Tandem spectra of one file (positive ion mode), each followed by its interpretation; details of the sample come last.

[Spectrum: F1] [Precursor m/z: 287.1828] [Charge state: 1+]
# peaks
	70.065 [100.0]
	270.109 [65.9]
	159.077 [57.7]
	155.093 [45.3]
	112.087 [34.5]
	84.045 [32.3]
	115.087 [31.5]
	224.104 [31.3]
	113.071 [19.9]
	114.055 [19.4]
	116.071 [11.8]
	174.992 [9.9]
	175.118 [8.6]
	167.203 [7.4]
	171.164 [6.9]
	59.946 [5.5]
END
Fragments with one fitting formula: 155.093 C6H11N4O+, 115.087 C5H11N2O+, 113.071 C5H9N2O+, 112.087 C5H10N3+, 84.045 C4H6NO+, 70.065 C4H8N+. Often a marker: 84.045 (glutamate or glutamine fragment), 70.065 (proline immonium); isomers are possible. Retention time: 0.4 min.

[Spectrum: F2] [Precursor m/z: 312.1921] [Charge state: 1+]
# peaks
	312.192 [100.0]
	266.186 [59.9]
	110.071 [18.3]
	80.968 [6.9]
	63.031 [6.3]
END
Ion C15H26N3O4+, likely [M+H]+ of C15H25N3O4; structure open. Class: Carboxylic acids and derivatives. Retention time: 1.1 min.
Assigned peaks: m/z 110.071 C5H8N3+ | m/z 266.186 C14H24N3O2+ loss of CH2O2 | m/z 312.192 C15H26N3O4+ precursor

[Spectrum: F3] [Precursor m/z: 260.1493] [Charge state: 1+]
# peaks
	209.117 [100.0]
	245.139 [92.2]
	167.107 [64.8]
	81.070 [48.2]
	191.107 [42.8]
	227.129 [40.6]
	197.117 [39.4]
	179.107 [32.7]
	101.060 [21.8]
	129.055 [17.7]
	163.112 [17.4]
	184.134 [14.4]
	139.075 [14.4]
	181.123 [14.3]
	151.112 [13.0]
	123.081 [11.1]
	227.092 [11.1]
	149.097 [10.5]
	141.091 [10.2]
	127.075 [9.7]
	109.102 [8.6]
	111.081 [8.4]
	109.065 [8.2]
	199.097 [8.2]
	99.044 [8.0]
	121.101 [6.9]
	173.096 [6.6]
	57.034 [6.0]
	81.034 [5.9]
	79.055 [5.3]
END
Ion formula C12H22NO5+; adduct and structure open. Retention time: 2.1 min.
Assigned peaks: m/z 57.034 C3H5O+ | m/z 79.055 C6H7+ | m/z 81.034 C5H5O+ | m/z 81.070 C6H9+ | m/z 99.044 C5H7O2+ | m/z 101.060 C5H9O2+ | m/z 109.065 C7H9O+ | m/z 109.102 C8H13+ | m/z 111.081 C7H11O+ | m/z 121.101 C9H13+ | m/z 123.081 C8H11O+ | m/z 127.075 C7H11O2+ | m/z 129.055 C6H9O3+ | m/z 139.075 C8H11O2+ | m/z 141.091 C8H13O2+ | m/z 149.097 C10H13O+ | m/z 151.112 C10H15O+ | m/z 163.112 C11H15O+ loss of CH7NO4 | m/z 167.107 C10H15O2+ loss of C2H7NO3 | m/z 179.107 C11H15O2+ loss of CH7NO3 | m/z 181.123 C11H17O2+ loss of CH5NO3 | m/z 184.134 C10H18NO2+ loss of C2H4O3 | m/z 197.117 C11H17O3+ loss of CH5NO2 | m/z 199.097 C10H15O4+ loss of C2H7NO

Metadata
Species: Homo sapiens
MS platform: Q Exactive
Material: skin swab
Title: Pharm vs Control Skin study
